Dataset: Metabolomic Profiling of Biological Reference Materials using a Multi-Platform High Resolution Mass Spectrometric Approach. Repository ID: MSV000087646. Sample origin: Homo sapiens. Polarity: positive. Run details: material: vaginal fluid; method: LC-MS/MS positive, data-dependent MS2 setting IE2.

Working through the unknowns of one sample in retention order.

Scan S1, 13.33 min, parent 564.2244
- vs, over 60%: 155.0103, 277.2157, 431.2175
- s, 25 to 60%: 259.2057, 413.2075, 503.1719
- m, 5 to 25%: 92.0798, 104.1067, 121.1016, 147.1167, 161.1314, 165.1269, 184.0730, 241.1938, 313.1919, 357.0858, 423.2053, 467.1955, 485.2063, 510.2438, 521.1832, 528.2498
Mass differences fit C2H8NO4P to 423.2053. Low-mass fragments fit 165.1269 C11H17O+, 147.1167 C11H15+, 104.1067 C5H14NO+. Commonly read as 104.1067 (choline), though other structures fit.

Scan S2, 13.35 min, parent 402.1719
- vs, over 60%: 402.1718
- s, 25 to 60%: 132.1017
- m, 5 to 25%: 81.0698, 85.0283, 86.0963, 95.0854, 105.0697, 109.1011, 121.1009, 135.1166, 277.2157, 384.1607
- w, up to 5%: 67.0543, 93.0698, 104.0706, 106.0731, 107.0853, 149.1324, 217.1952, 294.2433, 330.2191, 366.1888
Ion formula probably C22H28NO4S+.
Assigned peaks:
- 67.0543 C5H7+
- 81.0698 C6H9+
- 85.0283 C4H5O2+
- 86.0963 C5H12N+
- 93.0698 C7H9+
- 95.0854 C7H11+
- 104.0706 C4H10NO2+
- 105.0697 C8H9+
- 107.0853 C8H11+
- 109.1011 C8H13+
- 121.1009 C9H13+
- 132.1017 C6H14NO2+
- 135.1166 C10H15+
- 149.1324 C11H17+
- 217.1952 C16H25+ (loss of C6H3NO4S)
- 402.1718 C22H28NO4S+ (precursor)

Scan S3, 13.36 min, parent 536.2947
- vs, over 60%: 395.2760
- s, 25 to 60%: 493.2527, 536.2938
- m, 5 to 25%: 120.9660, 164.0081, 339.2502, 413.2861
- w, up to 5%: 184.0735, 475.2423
Mass differences fit C2H8NO4P to 395.2760. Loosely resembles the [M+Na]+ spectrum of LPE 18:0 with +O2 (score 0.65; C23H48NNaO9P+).

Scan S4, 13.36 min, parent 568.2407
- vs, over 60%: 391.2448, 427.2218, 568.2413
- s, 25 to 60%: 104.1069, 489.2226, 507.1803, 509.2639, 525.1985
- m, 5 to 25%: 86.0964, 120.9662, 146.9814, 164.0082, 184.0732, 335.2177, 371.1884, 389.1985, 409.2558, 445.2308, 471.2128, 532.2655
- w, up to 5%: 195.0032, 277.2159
Mass differences fit HCl to 532.2655, C2H8NO4P to 427.2218. Low-mass fragments fit 104.1069 C5H14NO+, 86.0964 C5H12N+. Commonly read as 104.1069 (choline), though other structures fit.

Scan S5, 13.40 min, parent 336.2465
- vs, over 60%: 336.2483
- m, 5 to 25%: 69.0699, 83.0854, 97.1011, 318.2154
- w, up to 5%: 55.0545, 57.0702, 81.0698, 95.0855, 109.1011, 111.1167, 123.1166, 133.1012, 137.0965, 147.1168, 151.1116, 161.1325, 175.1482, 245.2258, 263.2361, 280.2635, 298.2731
Low-mass fragments fit 161.1325 C12H17+, 147.1168 C11H15+, 133.1012 C10H13+, 123.1166 C9H15+, 111.1167 C8H15+, 109.1011 C8H13+, 97.1011 C7H13+, 95.0855 C7H11+, 83.0854 C6H11+, 81.0698 C6H9+, 69.0699 C5H9+, 57.0702 C4H9+, 55.0545 C4H7+. Candidate ion formulas, none certain: C19H34N3S+ (score 0.10, explains 83%).

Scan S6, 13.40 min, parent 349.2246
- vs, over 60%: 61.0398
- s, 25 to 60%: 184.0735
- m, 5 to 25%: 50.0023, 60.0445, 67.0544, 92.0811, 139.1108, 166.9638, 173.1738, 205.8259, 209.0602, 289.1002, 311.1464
Low-mass fragments fit 67.0544 C5H7+, 60.0445 C2H6NO+.

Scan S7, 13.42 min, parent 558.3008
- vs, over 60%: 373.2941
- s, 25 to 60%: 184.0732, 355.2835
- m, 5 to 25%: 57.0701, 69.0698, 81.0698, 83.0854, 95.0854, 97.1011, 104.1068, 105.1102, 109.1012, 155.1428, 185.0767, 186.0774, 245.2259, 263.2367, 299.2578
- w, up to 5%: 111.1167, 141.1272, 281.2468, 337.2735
Low-mass fragments fit 155.1428 C10H19O+, 109.1012 C8H13+, 104.1068 C5H14NO+, 97.1011 C7H13+, 95.0854 C7H11+, 83.0854 C6H11+, 81.0698 C6H9+, 69.0698 C5H9+, 57.0701 C4H9+. Commonly read as 104.1068 (choline), though other structures fit. Candidate ion formulas, none certain: C26H44N3O10+ (score 0.26, explains 92%).

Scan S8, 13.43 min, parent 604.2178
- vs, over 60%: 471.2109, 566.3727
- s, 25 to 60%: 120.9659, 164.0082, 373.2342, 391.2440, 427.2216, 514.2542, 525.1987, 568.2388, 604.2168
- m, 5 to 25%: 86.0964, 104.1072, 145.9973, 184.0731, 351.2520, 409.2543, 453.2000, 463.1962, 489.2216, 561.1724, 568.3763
Low-mass fragments fit 104.1072 C5H14NO+, 86.0964 C5H12N+.
